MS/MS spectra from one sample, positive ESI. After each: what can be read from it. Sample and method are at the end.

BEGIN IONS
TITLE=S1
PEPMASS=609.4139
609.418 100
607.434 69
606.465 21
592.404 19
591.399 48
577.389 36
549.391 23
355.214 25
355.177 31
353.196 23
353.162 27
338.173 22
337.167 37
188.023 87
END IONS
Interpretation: Precursor loses C2H4O2 to 549.391. Formula: undetermined. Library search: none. Eluted at 9.7 min.

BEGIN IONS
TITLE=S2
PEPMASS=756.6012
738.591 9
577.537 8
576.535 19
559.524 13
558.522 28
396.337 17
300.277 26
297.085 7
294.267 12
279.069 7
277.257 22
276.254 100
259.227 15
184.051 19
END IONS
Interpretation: Ion formula probably C43H82NO9+. This scan alone may not settle the call. Eluted at 9.9 min.
Peak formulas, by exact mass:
  m/z 259.227 C15H31O3+
  m/z 276.254 C15H34NO3+
  m/z 396.337 C28H44O+•
  m/z 576.535 C37H70NO3+
  m/z 738.591 C43H80NO8+ loss of H2O

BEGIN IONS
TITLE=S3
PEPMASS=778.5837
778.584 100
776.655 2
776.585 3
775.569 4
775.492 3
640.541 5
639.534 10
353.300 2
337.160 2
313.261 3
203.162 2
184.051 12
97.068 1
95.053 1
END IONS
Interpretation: Ion formula probably C43H81NNaO9+. Another ion of the same compound would help confirm this. Eluted at 9.9 min.

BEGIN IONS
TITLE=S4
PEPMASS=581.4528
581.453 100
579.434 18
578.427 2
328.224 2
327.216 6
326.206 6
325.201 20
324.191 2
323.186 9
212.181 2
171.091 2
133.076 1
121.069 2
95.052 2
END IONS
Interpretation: Fragments with one fitting formula: 171.091 C11H11N2+. Formula: undetermined. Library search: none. Eluted at 10.0 min.

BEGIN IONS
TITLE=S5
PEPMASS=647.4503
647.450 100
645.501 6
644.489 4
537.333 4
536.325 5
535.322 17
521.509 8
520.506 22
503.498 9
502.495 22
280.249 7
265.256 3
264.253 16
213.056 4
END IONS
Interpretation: Ion formula probably C36H64NaO8+. This scan alone may not settle the call. Eluted at 10.0 min.

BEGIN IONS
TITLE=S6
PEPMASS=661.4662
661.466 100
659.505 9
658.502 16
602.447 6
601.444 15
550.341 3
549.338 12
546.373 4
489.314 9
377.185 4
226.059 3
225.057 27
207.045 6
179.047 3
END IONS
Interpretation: Ion formula probably C37H66NaO8+. Eluted at 10.2 min.

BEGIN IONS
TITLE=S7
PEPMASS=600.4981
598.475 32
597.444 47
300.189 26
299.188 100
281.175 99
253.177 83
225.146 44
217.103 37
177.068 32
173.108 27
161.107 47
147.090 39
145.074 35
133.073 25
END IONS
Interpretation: Fragments with one fitting formula: 161.107 C10H13N2+. Formula: undetermined. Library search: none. Eluted at 10.3 min.

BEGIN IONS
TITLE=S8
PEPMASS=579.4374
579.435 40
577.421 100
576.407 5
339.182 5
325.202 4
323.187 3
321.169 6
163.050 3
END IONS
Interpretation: Formula candidates: C33H59N2O6+ 0.32. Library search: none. Eluted at 10.5 min.

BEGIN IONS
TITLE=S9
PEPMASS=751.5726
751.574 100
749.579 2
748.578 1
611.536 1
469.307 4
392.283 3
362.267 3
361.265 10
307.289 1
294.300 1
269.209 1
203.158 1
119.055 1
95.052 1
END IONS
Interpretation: Formula candidates: C41H81N2NaO6P+ 0.09. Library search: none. Eluted at 10.7 min.

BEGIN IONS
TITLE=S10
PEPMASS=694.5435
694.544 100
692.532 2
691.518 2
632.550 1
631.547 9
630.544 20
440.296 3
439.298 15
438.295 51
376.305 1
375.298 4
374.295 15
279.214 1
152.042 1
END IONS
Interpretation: Reads as inorganic or metal-containing ion. This scan alone may not settle the call. Eluted at 10.8 min.

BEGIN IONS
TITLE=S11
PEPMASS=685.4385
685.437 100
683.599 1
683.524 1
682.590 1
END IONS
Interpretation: Ion formula probably C42H63NaO4P+. Another ion of the same compound would help confirm this. Eluted at 11.0 min.

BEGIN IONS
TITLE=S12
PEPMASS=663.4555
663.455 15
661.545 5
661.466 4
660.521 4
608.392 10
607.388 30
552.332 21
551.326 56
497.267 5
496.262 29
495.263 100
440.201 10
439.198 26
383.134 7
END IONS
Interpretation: The ion is C42H64O4P+. This scan alone may not settle the call. Eluted at 11.0 min.

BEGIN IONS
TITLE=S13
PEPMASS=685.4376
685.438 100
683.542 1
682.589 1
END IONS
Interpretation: The ion is C42H63NaO4P+. Another ion of the same compound would help confirm this. Eluted at 11.1 min.

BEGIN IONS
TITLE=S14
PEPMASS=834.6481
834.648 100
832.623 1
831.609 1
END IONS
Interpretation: Ion formula probably C47H89NNaO9+. Another ion of the same compound would help confirm this. Eluted at 11.1 min.

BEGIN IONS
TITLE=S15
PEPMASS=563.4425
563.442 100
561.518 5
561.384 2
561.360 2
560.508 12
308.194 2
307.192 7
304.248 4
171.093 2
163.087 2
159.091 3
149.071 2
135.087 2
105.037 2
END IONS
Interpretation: Formula: undetermined. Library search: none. Eluted at 11.6 min.

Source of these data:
Organism: Sarcophyton glaucum
Mass spectrometer: maXis
Preparation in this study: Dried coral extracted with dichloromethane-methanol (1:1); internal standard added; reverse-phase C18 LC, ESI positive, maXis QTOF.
Latitude and longitude as deposited: 7.08 N, 134.26 E
Method: C18 reverse phase, ESI positive, maXis
Extract: dichloromethane-methanol (1:1)
Genotype: clade D
Material: soft coral tissue, dried
Dataset: Sarcophyton coral samples from Palau
Tags: coral
